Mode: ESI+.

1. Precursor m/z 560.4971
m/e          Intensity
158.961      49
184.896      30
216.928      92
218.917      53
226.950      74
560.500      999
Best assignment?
Likely inorganic or metal-containing ion. A better scan would help confirm this. Estimated probability 0.61. Retention 564 s.

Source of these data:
Source given for the study: animalia
MS platform: maXis
Preparation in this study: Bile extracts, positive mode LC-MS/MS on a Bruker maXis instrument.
Method: positive mode LC-MS/MS, maXis
Material: bile
Project: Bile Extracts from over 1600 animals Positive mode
Tags: Bile Acids, Animals, Bile Salts
